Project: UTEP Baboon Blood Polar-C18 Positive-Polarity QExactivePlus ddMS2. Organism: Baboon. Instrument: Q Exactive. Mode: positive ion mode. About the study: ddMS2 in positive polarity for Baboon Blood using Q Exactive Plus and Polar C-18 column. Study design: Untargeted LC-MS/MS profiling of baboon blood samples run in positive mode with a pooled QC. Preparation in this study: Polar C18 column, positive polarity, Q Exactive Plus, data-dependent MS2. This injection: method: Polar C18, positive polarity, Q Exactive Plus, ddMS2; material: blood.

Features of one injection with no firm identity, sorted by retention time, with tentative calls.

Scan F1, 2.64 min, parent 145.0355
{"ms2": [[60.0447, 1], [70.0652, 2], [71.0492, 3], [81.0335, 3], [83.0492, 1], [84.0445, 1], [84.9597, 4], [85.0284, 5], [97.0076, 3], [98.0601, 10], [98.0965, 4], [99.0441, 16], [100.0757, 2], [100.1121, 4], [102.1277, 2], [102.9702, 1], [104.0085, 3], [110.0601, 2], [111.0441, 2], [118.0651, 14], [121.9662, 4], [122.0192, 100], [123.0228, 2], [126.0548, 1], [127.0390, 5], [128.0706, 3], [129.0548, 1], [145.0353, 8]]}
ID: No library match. Formula: undetermined. Small ions: 99.0441 C5H7O2+.

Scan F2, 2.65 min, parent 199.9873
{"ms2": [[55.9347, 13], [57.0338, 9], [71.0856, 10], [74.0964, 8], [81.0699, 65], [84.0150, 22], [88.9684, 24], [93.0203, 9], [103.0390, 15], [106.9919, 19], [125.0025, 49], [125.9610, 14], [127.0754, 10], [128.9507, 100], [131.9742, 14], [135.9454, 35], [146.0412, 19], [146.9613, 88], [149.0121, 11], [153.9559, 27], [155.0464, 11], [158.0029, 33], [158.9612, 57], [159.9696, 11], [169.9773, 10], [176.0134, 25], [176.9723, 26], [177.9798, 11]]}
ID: Likely iron adduct ion: FeC5H8N2O3+. A better scan would help confirm this.

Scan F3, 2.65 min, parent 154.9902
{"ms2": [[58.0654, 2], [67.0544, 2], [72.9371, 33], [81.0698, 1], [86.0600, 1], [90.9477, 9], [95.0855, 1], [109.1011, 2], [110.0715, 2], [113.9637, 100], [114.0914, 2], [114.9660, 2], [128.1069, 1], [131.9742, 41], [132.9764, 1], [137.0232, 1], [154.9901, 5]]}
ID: Reads as inorganic or metal-containing ion.

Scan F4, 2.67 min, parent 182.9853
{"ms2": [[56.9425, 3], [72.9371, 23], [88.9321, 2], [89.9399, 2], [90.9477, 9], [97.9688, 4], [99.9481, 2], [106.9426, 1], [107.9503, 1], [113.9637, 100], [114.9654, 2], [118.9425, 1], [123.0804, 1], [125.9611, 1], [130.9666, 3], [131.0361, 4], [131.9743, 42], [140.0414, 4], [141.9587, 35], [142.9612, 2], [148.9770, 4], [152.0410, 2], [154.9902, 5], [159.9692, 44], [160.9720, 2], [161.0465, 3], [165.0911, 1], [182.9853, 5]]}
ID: Reads as inorganic or metal-containing ion.

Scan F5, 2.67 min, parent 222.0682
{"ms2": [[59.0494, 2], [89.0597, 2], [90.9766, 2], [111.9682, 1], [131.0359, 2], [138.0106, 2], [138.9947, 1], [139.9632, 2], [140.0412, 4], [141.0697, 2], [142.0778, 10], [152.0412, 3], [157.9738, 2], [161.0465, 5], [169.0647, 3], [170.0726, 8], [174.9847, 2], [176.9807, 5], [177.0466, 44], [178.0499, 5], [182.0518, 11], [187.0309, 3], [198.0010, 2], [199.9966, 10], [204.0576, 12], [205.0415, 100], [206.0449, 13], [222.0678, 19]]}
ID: [M+H]+ of C12H12ClNO, probably Dehydronorketamine, NC1(c2ccccc2Cl)CCC=CC1=O. Likely class: Benzene and substituted derivatives.
Chance of each structure for C12H12ClNO [M+H]+: 0.74 Dehydronorketamine, NC1(c2ccccc2Cl)CCC=CC1=O; 0.26 none of these
Annotated peaks: 177.0466: C11H10Cl+ (loss of CH3NO); 204.0576: C12H11ClN+ (loss of H2O); 205.0415: C12H10ClO+ (loss of NH3); 222.0678: C12H13ClNO+ precursor

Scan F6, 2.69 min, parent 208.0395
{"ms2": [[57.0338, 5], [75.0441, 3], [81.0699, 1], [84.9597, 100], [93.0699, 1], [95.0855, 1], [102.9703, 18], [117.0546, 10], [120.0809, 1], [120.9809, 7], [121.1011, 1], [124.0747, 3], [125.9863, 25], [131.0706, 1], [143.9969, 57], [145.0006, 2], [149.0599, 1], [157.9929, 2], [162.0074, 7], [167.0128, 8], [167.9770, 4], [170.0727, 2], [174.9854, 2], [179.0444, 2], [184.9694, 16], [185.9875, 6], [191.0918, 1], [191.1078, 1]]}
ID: Reads as inorganic or metal-containing ion.

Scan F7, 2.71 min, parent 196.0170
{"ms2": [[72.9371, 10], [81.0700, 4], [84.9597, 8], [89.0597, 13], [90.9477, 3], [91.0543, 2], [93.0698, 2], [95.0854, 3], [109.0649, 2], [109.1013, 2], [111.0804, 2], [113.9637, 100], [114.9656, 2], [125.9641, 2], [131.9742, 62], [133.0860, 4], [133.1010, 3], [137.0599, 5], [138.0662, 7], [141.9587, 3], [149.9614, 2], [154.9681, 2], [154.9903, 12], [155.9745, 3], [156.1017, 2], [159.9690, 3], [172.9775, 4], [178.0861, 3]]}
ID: Likely iron adduct ion: FeC6H10N3O+.

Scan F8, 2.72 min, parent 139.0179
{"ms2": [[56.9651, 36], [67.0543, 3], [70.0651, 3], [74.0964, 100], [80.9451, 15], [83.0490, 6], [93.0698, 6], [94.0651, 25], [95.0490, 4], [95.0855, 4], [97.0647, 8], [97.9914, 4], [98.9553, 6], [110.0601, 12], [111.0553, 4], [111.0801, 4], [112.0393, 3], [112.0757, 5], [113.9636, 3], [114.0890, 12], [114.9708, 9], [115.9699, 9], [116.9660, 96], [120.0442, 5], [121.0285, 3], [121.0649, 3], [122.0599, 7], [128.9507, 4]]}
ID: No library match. Formula: undetermined.

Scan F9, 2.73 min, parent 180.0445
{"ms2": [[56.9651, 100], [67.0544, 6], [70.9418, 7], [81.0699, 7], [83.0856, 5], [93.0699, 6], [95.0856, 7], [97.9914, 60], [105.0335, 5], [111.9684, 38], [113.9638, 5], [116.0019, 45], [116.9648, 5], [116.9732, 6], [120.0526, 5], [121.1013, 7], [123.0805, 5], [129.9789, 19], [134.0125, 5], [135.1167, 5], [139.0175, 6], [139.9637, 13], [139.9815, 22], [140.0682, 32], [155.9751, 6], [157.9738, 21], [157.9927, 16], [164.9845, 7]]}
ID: Likely calcium adduct ion: CaC6H10N3O+.

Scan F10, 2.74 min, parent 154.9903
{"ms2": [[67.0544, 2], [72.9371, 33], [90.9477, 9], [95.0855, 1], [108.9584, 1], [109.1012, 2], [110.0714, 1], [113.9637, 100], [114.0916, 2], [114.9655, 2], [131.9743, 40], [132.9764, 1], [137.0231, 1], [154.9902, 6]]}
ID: Reads as inorganic or metal-containing ion.

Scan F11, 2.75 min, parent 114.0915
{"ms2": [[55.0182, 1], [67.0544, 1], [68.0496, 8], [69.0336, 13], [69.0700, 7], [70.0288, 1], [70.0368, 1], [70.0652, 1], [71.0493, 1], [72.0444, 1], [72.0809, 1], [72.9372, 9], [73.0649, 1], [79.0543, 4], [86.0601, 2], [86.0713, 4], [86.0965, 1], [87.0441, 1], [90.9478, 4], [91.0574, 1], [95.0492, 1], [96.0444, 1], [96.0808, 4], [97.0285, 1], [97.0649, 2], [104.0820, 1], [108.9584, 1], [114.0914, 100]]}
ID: Tentatively Caprolactam, OC1=NCCCCC1 (C6H11NO, [M+H]+).
Chance of each structure: 0.66 Caprolactam, OC1=NCCCCC1 as [M+H]+; 0.04 Aminocaproic acid, NCCCCCC(=O)O as [M+H-H2O]+; 0.30 none of these
Annotated peaks: 55.0182: C3H3O+ (loss of C3H9N); 67.0544: C5H7+ (loss of CH5NO); 68.0496: C4H6N+ (loss of C2H6O); 69.0336: C4H5O+ (loss of C2H7N); 69.0700: C5H9+ (loss of CH3NO); 70.0288: C3H4NO+ (loss of C3H8); 70.0652: C4H8N+ (loss of C2H4O); 71.0493: C4H7O+ (loss of C2H5N); 72.0444: C3H6NO+ (loss of C3H6); 72.0809: C4H10N+ (loss of C2H2O); 73.0649: C4H9O+ (loss of C2H3N); 79.0543: C6H7+ (loss of H2O + NH3); 86.0601: C4H8NO+ (loss of C2H4); 86.0965: C5H12N+ (loss of CO); 96.0808: C6H10N+ (loss of H2O); 97.0649: C6H9O+ (loss of NH3); 114.0914: C6H12NO+ precursor

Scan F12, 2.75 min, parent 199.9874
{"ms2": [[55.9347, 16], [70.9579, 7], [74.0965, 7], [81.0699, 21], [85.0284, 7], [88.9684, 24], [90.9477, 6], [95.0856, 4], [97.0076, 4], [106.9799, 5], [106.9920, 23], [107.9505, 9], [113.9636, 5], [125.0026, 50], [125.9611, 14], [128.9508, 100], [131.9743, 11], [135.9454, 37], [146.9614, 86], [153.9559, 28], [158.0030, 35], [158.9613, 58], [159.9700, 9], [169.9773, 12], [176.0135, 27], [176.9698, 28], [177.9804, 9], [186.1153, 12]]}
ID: Likely iron adduct ion: FeC5H8N2O3+.

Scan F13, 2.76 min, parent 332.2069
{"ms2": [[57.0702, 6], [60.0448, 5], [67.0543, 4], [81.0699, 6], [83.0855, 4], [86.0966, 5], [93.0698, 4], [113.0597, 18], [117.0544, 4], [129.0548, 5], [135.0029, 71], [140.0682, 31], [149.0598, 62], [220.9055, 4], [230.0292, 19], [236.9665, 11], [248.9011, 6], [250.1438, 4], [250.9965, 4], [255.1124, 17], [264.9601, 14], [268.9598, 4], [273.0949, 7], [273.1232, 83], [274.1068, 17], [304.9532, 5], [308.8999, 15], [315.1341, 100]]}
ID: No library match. Formula: undetermined. Small ions: 129.0548 C6H9O3+, 113.0597 C6H9O2+, 86.0966 C5H12N+, 81.0699 C6H9+, 57.0702 C4H9+.

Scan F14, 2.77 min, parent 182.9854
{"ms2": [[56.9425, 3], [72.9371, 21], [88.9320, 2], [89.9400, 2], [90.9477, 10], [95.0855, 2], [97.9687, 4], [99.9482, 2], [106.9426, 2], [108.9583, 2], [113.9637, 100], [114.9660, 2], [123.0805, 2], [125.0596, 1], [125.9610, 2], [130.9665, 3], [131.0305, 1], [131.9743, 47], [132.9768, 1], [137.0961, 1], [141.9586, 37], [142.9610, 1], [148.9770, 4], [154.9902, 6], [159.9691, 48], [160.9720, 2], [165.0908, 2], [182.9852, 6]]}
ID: Reads as inorganic or metal-containing ion.

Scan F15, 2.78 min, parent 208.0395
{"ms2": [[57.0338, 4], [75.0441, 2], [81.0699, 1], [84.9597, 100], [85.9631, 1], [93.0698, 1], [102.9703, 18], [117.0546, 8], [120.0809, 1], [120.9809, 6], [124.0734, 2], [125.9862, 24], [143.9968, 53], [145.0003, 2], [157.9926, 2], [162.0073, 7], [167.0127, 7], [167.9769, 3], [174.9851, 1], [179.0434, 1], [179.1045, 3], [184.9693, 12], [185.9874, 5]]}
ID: Reads as inorganic or metal-containing ion.

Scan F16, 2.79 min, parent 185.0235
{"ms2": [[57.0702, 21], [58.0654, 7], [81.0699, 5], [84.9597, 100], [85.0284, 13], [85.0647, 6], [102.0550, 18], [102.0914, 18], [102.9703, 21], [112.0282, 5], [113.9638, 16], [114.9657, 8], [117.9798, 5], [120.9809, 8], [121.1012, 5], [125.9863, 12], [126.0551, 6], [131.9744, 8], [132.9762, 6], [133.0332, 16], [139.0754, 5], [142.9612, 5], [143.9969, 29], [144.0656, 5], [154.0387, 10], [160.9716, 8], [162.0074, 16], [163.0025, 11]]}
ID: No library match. Formula: undetermined.

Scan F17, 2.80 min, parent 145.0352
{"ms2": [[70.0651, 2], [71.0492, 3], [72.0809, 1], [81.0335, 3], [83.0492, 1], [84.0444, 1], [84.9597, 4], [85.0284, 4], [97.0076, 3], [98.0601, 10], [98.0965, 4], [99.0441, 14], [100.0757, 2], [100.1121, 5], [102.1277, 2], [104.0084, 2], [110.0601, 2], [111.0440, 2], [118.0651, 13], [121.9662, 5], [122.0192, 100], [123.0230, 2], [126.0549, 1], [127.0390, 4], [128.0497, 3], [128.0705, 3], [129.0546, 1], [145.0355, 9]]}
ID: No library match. Formula: undetermined. Small ions: 99.0441 C5H7O2+.

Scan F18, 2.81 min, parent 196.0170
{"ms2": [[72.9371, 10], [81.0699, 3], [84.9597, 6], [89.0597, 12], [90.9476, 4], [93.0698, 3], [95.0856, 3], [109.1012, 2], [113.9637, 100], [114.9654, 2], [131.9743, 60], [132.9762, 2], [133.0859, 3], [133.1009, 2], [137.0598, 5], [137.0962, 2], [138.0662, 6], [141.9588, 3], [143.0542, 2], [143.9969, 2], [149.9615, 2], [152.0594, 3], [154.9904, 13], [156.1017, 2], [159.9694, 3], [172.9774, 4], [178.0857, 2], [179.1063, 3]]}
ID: Likely iron adduct ion: FeC6H10N3O+.

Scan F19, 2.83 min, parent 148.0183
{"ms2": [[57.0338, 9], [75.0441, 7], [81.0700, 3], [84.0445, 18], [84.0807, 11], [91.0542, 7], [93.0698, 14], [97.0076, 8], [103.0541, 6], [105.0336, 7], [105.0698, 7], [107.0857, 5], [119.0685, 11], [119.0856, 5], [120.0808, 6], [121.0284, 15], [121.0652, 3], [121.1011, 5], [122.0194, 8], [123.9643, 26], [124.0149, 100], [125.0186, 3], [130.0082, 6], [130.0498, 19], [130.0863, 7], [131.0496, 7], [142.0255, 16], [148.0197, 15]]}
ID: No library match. Formula: undetermined. Small ions: 75.0441 C3H7O2+, 57.0338 C3H5O+.
